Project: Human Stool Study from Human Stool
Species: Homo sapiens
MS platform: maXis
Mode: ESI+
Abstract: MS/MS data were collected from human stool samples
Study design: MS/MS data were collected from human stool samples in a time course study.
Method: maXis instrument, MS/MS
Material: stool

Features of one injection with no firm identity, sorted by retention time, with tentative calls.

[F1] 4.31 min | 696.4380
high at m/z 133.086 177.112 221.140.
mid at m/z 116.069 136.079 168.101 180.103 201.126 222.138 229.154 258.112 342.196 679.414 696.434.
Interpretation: Tentative composition C30H66NO16+. (p = 0.74).
Peak assignments: 696.434 C30H66NO16+ precursor | 679.414 C30H63O16+ (NH3 lost) | 342.196 C25H26O+• | 258.112 C15H16NO3+ | 221.140 C10H21O5+ | 180.103 C10H14NO2+ | 177.112 C8H17O4+ | 168.101 C9H14NO2+ | 133.086 C6H13O3+

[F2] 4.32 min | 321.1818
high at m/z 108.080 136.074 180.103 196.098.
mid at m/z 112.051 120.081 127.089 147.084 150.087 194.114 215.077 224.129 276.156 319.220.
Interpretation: Tentative composition C17H25N2O4+.

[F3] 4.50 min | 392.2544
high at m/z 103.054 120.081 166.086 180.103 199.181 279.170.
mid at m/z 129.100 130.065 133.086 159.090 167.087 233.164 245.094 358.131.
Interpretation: Tentative composition C21H34N3O4+. (p = 0.55).
Peak assignments: 279.170 C15H23N2O3+ | 233.164 C14H21N2O+ | 199.181 C11H23N2O+ | 180.103 C10H14NO2+ | 166.086 C9H12NO2+ | 130.065 C9H8N+ | 120.081 C8H10N+ | 103.054 C8H7+
Candidates for C21H33N3O4 [M+H]+, with the chance of each: Leu-Leu-Phe, CC(C)CC(N)C(=O)NC(CC(C)C)C(=O)NC(Cc1ccccc1)C(=O)O: 0.14 | Leu-Phe-Leu, CC(C)CC(N)C(=O)NC(Cc1ccccc1)C(=O)NC(CC(C)C)C(=O)O: 0.05 | none of these: 0.81

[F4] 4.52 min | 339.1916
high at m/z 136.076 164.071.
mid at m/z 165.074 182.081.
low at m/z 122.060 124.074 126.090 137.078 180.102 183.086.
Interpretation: Tentative composition C17H27N2O5+. This ion alone may not settle the call. (p = 0.58).
Peak assignments: 182.081 C9H12NO3+ | 164.071 C9H10NO2+ | 136.076 C8H10NO+ | 122.060 C7H8NO+

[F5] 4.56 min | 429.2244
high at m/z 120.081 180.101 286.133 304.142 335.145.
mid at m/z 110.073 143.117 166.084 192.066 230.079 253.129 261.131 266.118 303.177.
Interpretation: Tentative composition C21H29N6O4+. This scan alone may not settle the call. (p = 0.73).
Peak assignments: 335.145 C14H19N6O4+ (C7H10 lost) | 303.177 C11H23N6O4+ | 286.133 C19H16N3+ | 266.118 C17H16NO2+ | 261.131 C8H17N6O4+ | 253.129 C11H17N4O3+ | 230.079 C11H10N4O2+• | 192.066 C10H10NO3+ | 180.101 C10H14NO2+ | 166.084 C7H10N4O+• | 143.117 C7H15N2O+ | 120.081 C8H10N+

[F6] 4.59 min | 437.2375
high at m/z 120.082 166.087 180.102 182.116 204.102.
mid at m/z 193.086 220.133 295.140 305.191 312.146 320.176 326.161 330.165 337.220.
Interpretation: Unassigned.

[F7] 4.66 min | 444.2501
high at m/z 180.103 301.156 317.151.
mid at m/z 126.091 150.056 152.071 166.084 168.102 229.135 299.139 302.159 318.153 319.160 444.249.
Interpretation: Tentative composition C24H34N3O5+. (p = 0.76).
Peak assignments: 444.249 C24H34N3O5+ precursor | 317.151 C17H21N2O4+ | 301.156 C17H21N2O3+ | 299.139 C17H19N2O3+ | 229.135 C14H17N2O+ | 180.103 C10H14NO2+ | 168.102 C9H14NO2+ | 152.071 C8H10NO2+ | 126.091 C7H12NO+

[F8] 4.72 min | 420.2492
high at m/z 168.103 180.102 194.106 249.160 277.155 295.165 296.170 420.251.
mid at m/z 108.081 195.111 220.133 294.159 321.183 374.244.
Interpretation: Tentative composition C22H34N3O5+. (p = 0.75).
Peak assignments: 420.251 C22H34N3O5+ precursor | 374.244 C21H32N3O3+ (CH2O2 lost) | 295.165 C15H23N2O4+ | 277.155 C15H21N2O3+ | 249.160 C14H21N2O2+ | 220.133 C13H18NO2+ | 194.106 C10H14N2O2+• | 180.102 C10H14NO2+ | 168.103 C9H14NO2+ | 108.081 C7H10N+

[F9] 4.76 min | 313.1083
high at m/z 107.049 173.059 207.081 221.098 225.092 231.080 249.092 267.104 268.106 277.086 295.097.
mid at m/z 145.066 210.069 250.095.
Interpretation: Likely formula C18H16O5 ([M+H]+, ion C18H17O5+). (p = 0.90).
Peak assignments: 295.097 C18H15O4+ (H2O lost) | 277.086 C18H13O3+ (2 H2O lost) | 249.092 C17H13O2+ (CH2O2 + H2O lost) | 231.080 C17H11O+ (CH6O4 lost) | 225.092 C15H13O2+ (C3H4O3 lost) | 207.081 C15H11O+ | 173.059 C11H9O2+ | 145.066 C10H9O+ | 107.049 C7H7O+

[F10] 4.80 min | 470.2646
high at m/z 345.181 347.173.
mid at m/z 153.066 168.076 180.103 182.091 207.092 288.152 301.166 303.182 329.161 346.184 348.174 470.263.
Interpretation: Candidate ion formulas, none certain: C26H36N3O5+ (score 0.13, explains 86%).

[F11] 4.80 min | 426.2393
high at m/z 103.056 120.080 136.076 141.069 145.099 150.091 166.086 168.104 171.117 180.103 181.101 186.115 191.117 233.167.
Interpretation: Fragments with one fitting formula: 171.117 C13H15+, 136.076 C8H10NO+, 120.080 C8H10N+.

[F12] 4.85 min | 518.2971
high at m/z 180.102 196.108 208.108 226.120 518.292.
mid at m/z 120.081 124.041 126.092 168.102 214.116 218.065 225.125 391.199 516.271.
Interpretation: Fragments with one fitting formula: 126.092 C7H12NO+, 120.081 C8H10N+.

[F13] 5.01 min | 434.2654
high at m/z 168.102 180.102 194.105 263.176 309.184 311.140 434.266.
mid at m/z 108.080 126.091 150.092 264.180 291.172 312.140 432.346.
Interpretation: Composition C23H36N3O5+; not identified further. (p = 0.94).
Peak assignments: 434.266 C23H36N3O5+ precursor | 309.184 C21H25O2+ | 291.172 C16H23N2O3+ | 263.176 C15H23N2O2+ | 194.105 C10H14N2O2+• | 180.102 C10H14NO2+ | 168.102 C9H14NO2+ | 150.092 C9H12NO+ | 126.091 C7H12NO+ | 108.080 C7H10N+

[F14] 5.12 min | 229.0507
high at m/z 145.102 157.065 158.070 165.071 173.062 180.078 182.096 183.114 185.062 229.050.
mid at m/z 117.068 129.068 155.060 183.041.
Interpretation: Tentatively Urolithin, O=c1oc2cc(O)ccc2c2ccc(O)cc12 (C13H8O4, [M+H]+). Much of the strong signal is not assigned to this ion.

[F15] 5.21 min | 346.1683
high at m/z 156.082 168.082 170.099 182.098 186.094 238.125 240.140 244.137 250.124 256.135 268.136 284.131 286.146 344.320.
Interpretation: Precursor loses C2H4O2 to 286.146.
